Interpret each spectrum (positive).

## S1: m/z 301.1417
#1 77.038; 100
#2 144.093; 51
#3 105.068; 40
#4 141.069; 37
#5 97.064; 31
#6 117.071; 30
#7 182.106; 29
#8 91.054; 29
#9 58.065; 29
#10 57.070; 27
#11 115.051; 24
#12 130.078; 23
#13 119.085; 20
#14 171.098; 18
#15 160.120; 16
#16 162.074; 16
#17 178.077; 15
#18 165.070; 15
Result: Ion formula probably C16H22NaO4+. Confidence 0.78. Elutes at 252 s.
Peaks: 57.070 = C4H9+ | 77.038 = C6H5+ | 91.054 = C7H7+ | 119.085 = C9H11+ (loss of C7H11NaO4) | 130.078 = C10H10+• | 141.069 = C11H9+ (loss of C5H13NaO4) | 144.093 = C11H12+• | 165.070 = C13H9+ (loss of C3H13NaO4) | 171.098 = C7H16NaO3+ (loss of C9H6O) | 178.077 = C14H10+•

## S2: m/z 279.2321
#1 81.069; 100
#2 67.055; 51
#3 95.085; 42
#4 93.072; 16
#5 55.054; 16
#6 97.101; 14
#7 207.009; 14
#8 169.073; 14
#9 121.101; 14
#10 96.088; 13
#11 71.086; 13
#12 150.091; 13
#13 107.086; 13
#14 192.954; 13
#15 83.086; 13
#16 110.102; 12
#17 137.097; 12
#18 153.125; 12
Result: Composition C18H31O2+; not identified further. Elutes at 183 s.

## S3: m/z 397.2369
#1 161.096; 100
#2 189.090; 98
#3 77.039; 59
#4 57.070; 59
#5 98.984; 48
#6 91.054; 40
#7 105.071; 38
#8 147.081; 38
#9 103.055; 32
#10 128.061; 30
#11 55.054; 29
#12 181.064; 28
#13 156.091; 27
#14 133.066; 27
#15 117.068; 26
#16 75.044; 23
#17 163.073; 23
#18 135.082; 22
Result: Ion formula probably C25H33O4+. Confidence 0.81. Elutes at 192 s.
Peaks: 55.054 = C4H7+ | 57.070 = C4H9+ | 75.044 = C3H7O2+ | 77.039 = C6H5+ | 91.054 = C7H7+ | 103.055 = C8H7+ | 105.071 = C8H9+ | 128.061 = C10H8+• | 147.081 = C10H11O+ | 161.096 = C11H13O+ | 181.064 = C13H9O+ | 189.090 = C12H13O2+

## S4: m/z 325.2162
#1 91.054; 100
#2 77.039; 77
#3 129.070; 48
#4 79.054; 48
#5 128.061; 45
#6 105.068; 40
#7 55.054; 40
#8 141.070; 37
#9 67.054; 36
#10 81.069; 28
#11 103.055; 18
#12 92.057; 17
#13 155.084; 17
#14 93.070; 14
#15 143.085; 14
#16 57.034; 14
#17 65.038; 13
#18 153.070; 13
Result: Ion C22H29O2+, likely [M+H]+ of C22H28O2; structure open. Confidence 0.80. Elutes at 186 s.
Peaks: 55.054 = C4H7+ | 57.034 = C3H5O+ | 65.038 = C5H5+ | 67.054 = C5H7+ | 77.039 = C6H5+ | 79.054 = C6H7+ | 91.054 = C7H7+ | 93.070 = C7H9+ | 103.055 = C8H7+ | 128.061 = C10H8+• | 129.070 = C10H9+ (loss of C12H20O2) | 141.070 = C11H9+ (loss of C11H20O2) | 143.085 = C11H11+ (loss of C11H18O2) | 153.070 = C12H9+ (loss of C10H20O2)

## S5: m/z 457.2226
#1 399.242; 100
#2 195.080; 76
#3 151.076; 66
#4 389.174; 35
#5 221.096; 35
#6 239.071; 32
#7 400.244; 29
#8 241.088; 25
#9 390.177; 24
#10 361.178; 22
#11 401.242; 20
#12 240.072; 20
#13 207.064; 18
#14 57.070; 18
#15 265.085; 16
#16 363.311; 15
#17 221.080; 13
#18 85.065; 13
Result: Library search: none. Formula: undetermined. Small ions: 57.070 C4H9+. Elutes at 237 s.

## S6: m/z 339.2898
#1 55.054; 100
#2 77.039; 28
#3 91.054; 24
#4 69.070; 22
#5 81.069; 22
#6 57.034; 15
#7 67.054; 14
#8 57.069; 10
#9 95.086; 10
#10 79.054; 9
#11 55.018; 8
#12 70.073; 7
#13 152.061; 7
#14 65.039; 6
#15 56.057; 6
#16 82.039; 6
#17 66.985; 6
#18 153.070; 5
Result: Ion C21H39O3+, likely [M+H]+ of C21H38O3; structure open. Confidence 0.75. Elutes at 239 s.
Ranked candidates for C21H38O3 [M+H]+: Glycidyl oleate, CCCCCCCCC=CCCCCCCCC(=O)OCC1CO1 (29%) | other (71%)
Peaks: 55.018 = C3H3O+ | 55.054 = C4H7+ | 57.034 = C3H5O+ | 65.039 = C5H5+ | 67.054 = C5H7+ | 69.070 = C5H9+ | 77.039 = C6H5+ | 79.054 = C6H7+ | 81.069 = C6H9+ | 91.054 = C7H7+ | 95.086 = C7H11+

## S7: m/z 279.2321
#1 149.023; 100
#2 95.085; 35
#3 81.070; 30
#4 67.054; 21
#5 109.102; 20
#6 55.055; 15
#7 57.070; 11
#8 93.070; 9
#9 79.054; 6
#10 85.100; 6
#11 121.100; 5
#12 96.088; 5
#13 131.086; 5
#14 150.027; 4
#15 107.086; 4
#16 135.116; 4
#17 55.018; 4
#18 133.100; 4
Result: Composition C18H31O2+; not identified further. Likely class: Fatty Acyls. Confidence 1.00. Elutes at 253 s.
Peaks: 55.018 = C3H3O+ | 55.055 = C4H7+ | 57.070 = C4H9+ | 67.054 = C5H7+ | 79.054 = C6H7+ | 81.070 = C6H9+ (loss of C12H22O2) | 85.100 = C6H13+ (loss of C12H18O2) | 93.070 = C7H9+ (loss of C11H22O2) | 95.085 = C7H11+ (loss of C11H20O2) | 107.086 = C8H11+ (loss of C10H20O2) | 109.102 = C8H13+ (loss of C10H18O2) | 121.100 = C9H13+ (loss of C9H18O2) | 131.086 = C10H11+ (loss of C8H20O2) | 135.116 = C10H15+ (loss of C8H16O2)

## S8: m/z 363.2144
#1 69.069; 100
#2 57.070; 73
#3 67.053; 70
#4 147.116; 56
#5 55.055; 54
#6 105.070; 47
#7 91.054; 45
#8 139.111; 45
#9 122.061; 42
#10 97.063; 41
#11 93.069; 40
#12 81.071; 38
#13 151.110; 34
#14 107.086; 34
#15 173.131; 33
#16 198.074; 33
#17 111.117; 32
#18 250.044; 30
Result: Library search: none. Formula: undetermined. Small ions: 147.116 C11H15+, 122.061 C7H8NO+, 111.117 C8H15+, 107.086 C8H11+, 105.070 C8H9+, 93.069 C7H9+, 91.054 C7H7+, 81.071 C6H9+, 67.053 C5H7+, 57.070 C4H9+, 55.055 C4H7+. Often a marker: 91.054 (benzyl or tropylium); isomers are possible. Elutes at 258 s.

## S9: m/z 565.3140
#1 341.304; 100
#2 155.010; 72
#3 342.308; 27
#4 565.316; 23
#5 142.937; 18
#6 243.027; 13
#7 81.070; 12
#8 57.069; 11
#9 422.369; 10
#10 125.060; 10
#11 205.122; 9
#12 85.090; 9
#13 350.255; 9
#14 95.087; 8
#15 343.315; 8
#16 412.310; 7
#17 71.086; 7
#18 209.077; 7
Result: Tentatively the lipid LPI 18:0 (C27H53O12P, [M+H-2H2O]+). Confidence 0.57. Elutes at 263 s.
Peaks: 57.069 = C4H9+ | 71.086 = C5H11+ | 81.070 = C6H9+ | 125.060 = C7H9O2+ | 155.010 = C3H8O5P+ | 205.122 = C13H17O2+ | 341.304 = C21H41O3+ | 565.316 = C27H50O10P+ precursor

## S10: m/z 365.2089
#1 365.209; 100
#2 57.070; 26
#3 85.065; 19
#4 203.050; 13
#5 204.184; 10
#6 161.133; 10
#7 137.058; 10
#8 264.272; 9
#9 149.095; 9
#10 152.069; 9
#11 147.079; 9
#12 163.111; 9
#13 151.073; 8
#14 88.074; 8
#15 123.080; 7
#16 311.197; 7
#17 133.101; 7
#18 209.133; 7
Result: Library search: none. Formula: undetermined. Small ions: 133.101 C10H13+, 57.070 C4H9+. Elutes at 243 s.

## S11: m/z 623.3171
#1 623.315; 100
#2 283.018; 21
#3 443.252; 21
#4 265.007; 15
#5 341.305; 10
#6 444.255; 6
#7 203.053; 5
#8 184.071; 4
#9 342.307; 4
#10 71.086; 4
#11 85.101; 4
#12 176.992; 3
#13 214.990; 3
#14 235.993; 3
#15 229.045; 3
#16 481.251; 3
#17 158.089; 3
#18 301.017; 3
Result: Tentatively the lipid LPI 18:0 (C27H53O12P, [M+Na]+). Confidence 0.57. Elutes at 264 s.
Peaks: 71.086 = C5H11+ | 85.101 = C6H13+ | 176.992 = C3H7NaO5P+ | 203.053 = C6H12NaO6+ | 265.007 = C6H11NaO8P+ | 283.018 = C6H13NaO9P+ | 341.305 = C21H41O3+ | 443.252 = C21H41NaO6P+ (loss of C6H12O6) | 481.251 = C20H43NaO9P+ (loss of C7H10O3) | 623.315 = C27H53NaO12P+ precursor

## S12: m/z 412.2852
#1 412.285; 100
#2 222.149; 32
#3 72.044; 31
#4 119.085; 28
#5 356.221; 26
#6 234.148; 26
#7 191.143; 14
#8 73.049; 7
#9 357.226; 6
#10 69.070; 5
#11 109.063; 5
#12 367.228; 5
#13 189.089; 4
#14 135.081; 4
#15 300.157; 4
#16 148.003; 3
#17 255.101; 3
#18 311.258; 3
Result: Ion formula probably C26H38NO3+. Confidence 0.80. Elutes at 262 s.
Peaks: 69.070 = C5H9+ | 72.044 = C3H6NO+ | 119.085 = C9H11+ | 135.081 = C9H11O+ | 191.143 = C13H19O+ | 222.149 = C13H20NO2+ (loss of C13H18O) | 234.148 = C14H20NO2+ (loss of C12H18O) | 255.101 = C16H15O3+ (loss of C10H23N) | 356.221 = C22H30NO3+ (loss of C4H8) | 367.228 = C24H31O3+ (loss of C2H7N) | 412.285 = C26H38NO3+ precursor

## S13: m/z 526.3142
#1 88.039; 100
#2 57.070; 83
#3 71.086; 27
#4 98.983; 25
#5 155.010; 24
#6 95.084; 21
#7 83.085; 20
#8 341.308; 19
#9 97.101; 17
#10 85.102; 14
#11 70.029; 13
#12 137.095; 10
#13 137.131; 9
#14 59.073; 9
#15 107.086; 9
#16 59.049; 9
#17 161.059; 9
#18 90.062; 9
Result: Ion formula probably C24H49NO9P+. Confidence 0.52. Elutes at 265 s.
Peaks: 57.070 = C4H9+ | 59.049 = C3H7O+ | 70.029 = C3H4NO+ | 71.086 = C5H11+ | 83.085 = C6H11+ | 85.102 = C6H13+ | 88.039 = C3H6NO2+ | 97.101 = C7H13+ | 107.086 = C8H11+ | 155.010 = C3H8O5P+ | 161.059 = C10H9O2+

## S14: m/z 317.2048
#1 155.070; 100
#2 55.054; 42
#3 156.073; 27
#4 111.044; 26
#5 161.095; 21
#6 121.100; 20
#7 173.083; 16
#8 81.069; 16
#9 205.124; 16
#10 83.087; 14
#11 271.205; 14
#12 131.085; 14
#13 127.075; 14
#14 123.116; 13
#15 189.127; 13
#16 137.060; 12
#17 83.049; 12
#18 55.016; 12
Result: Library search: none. Formula: undetermined. Small ions: 131.085 C10H11+, 123.116 C9H15+, 111.044 C6H7O2+, 55.054 C4H7+. Elutes at 193 s.

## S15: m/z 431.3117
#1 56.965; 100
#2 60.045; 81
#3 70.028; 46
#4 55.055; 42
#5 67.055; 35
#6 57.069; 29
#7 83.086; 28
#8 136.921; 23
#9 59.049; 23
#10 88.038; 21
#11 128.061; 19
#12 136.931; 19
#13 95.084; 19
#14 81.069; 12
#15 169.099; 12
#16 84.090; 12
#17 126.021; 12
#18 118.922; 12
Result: Ion formula probably C22H43N2O6+. A better scan would help confirm this. Confidence 0.80. Elutes at 172 s.
Ranked candidates for C22H42N2O6 [M+H]+: N-3-hydroxy-13-methyl-hexadecanoyl glycyl-serine, CC(C)CCCCCCCCCCCC(O)CC(=O)NCC(=O)NC(CO)C(=O)O (23%) | CCCCCCCCCCCCCCC(O)CC(=O)NCC(=O)NC(CO)C(=O)O (in silico) (3%) | CCCC(C)CCCCCCCCCC(O)CC(=O)NCC(=O)NC(CO)C(=O)O (3%) | other (71%)
Peaks: 55.055 = C4H7+ | 57.069 = C4H9+ | 59.049 = C3H7O+ | 60.045 = C2H6NO+ | 70.028 = C3H4NO+ | 81.069 = C6H9+ | 83.086 = C6H11+ | 88.038 = C3H6NO2+ | 128.061 = C10H8+•

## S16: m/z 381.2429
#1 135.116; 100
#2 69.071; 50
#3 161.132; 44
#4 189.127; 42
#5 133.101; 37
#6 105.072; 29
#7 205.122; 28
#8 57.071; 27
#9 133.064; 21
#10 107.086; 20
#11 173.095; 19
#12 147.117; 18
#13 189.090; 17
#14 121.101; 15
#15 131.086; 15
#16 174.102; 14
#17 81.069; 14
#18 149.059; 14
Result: Ion formula probably C25H33O3+. Confidence 0.57. Elutes at 265 s.
Peaks: 57.071 = C4H9+ | 69.071 = C5H9+ | 81.069 = C6H9+ | 107.086 = C8H11+ | 121.101 = C9H13+ | 131.086 = C10H11+ | 133.064 = C9H9O+ | 133.101 = C10H13+ | 135.116 = C10H15+ | 147.117 = C11H15+ | 149.059 = C9H9O2+ | 161.132 = C12H17+ | 173.095 = C12H13O+ | 189.090 = C12H13O2+ (loss of C13H20O) | 189.127 = C13H17O+ (loss of C12H16O2) | 205.122 = C13H17O2+ (loss of C12H16O)

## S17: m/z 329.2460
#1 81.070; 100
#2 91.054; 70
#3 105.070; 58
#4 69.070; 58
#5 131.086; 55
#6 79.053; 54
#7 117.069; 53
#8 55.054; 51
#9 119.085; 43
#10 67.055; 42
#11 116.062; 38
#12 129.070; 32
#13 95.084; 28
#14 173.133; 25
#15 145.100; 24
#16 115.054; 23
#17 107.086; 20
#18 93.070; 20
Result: Composition C22H33O2+; not identified further. A better scan would help confirm this. Confidence 0.96. Elutes at 246 s.
Peaks: 55.054 = C4H7+ | 67.055 = C5H7+ | 69.070 = C5H9+ | 79.053 = C6H7+ | 81.070 = C6H9+ | 91.054 = C7H7+ | 93.070 = C7H9+ | 105.070 = C8H9+ | 107.086 = C8H11+ | 115.054 = C9H7+ | 116.062 = C9H8+• | 117.069 = C9H9+ | 119.085 = C9H11+ | 129.070 = C10H9+ | 131.086 = C10H11+ (loss of C12H22O2) | 145.100 = C11H13+ (loss of C11H20O2) | 173.133 = C13H17+ (loss of C9H16O2)

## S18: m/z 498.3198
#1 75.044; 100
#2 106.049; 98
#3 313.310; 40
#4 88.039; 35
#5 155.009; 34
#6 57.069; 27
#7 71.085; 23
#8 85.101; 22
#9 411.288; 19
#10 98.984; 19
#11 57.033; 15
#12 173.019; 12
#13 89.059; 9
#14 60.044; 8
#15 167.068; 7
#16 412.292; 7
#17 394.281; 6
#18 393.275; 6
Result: Tentatively the lipid LPS O-17:0 (C23H48NO8P, [M+H]+). Confidence 0.82. Elutes at 220 s.
Peaks: 57.033 = C3H5O+ | 57.069 = C4H9+ | 60.044 = C2H6NO+ | 71.085 = C5H11+ | 75.044 = C3H7O2+ | 85.101 = C6H13+ | 88.039 = C3H6NO2+ | 89.059 = C4H9O2+ | 98.984 = H4O4P+ | 106.049 = C3H8NO3+ | 313.310 = C20H41O2+ (loss of C3H8NO6P) | 393.275 = C20H42O5P+ (loss of C3H7NO3) | 411.288 = C20H44O6P+ (loss of C3H5NO2)

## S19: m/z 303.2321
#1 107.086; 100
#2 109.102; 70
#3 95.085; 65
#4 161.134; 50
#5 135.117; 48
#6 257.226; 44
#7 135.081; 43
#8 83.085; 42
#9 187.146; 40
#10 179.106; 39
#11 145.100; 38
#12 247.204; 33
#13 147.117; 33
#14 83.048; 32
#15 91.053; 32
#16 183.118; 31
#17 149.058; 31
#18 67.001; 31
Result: Composition C20H31O2+; not identified further. Elutes at 174 s.

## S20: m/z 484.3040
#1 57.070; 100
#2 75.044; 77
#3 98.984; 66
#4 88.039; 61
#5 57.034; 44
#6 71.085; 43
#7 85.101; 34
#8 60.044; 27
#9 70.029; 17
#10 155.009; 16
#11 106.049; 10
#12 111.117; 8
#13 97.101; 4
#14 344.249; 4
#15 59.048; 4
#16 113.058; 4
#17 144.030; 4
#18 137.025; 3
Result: Probably LPS O-16:0, C22H46NO8P, as [M+H]+. Confidence 0.87. Elutes at 183 s.
Peaks: 57.034 = C3H5O+ | 57.070 = C4H9+ | 60.044 = C2H6NO+ | 70.029 = C3H4NO+ | 71.085 = C5H11+ | 75.044 = C3H7O2+ | 85.101 = C6H13+ | 88.039 = C3H6NO2+ | 97.101 = C7H13+ | 98.984 = H4O4P+ | 106.049 = C3H8NO3+ | 111.117 = C8H15+

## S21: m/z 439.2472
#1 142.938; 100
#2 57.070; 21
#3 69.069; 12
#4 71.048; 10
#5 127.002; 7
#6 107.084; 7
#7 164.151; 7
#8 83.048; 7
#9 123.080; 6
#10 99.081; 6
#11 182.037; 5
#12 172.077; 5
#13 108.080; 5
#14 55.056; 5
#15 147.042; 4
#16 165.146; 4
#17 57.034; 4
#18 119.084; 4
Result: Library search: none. Formula: undetermined. Small ions: 127.002 C5H3O4+, 108.080 C7H10N+, 99.081 C6H11O+, 69.069 C5H9+, 57.070 C4H9+. Elutes at 242 s.

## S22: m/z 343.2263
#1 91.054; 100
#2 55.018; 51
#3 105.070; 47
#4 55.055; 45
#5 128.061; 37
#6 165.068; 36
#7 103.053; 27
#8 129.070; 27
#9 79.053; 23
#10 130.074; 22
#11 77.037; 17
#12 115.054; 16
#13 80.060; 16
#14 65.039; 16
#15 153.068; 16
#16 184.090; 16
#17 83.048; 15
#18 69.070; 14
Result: Composition C22H31O3+; not identified further. A better scan would help confirm this. Confidence 0.94. Elutes at 200 s.
Ranked candidates for C22H30O3 [M+H]+: siccanin, Cc1cc(O)c2c(c1)OC1(C)CCC3C(C)(C)CCCC34COC2C14 (37%) | other (63%)
Peaks: 55.018 = C3H3O+ | 55.055 = C4H7+ | 65.039 = C5H5+ | 69.070 = C5H9+ | 91.054 = C7H7+ | 105.070 = C8H9+ | 115.054 = C9H7+ | 128.061 = C10H8+• | 129.070 = C10H9+

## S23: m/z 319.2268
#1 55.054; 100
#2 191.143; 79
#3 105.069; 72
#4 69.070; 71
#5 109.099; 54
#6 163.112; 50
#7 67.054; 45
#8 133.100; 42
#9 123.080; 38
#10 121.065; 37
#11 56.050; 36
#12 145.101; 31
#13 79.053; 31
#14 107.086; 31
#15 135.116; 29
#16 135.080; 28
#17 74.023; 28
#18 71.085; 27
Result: Ion C20H31O3+, likely [M+H]+ of C20H30O3; structure open. Confidence 0.83. Elutes at 257 s.
Peaks: 55.054 = C4H7+ | 67.054 = C5H7+ | 69.070 = C5H9+ | 71.085 = C5H11+ | 79.053 = C6H7+ | 105.069 = C8H9+ | 107.086 = C8H11+ | 121.065 = C8H9O+ (loss of C12H22O2) | 123.080 = C8H11O+ (loss of C12H20O2) | 133.100 = C10H13+ (loss of C10H18O3) | 135.080 = C9H11O+ (loss of C11H20O2) | 135.116 = C10H15+ (loss of C10H16O3) | 145.101 = C11H13+ (loss of C9H18O3) | 163.112 = C11H15O+ (loss of C9H16O2) | 191.143 = C13H19O+ (loss of C7H12O2)

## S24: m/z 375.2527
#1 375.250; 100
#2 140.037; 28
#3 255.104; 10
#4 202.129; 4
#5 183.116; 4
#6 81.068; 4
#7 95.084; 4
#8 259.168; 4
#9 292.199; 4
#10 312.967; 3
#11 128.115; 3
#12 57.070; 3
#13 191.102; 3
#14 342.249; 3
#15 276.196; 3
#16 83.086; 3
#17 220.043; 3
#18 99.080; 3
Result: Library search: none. Formula: undetermined. Small ions: 83.086 C6H11+, 57.070 C4H9+. Elutes at 251 s.

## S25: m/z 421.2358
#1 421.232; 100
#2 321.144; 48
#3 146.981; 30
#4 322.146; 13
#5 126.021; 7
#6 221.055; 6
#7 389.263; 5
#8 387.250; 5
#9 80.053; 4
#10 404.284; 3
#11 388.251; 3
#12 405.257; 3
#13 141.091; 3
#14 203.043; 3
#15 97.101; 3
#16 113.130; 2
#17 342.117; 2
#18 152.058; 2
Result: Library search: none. Formula: undetermined. Small ions: 97.101 C7H13+. Elutes at 214 s.

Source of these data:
Species: Tunicata
Mass spectrometer: 6545 Q-TOF LC/MS
Preparation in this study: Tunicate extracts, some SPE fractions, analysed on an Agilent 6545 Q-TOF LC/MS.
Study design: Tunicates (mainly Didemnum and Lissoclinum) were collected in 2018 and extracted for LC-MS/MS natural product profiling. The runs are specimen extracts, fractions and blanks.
Method: Agilent 6545 Q-TOF LC/MS
Material: tunicate
Project: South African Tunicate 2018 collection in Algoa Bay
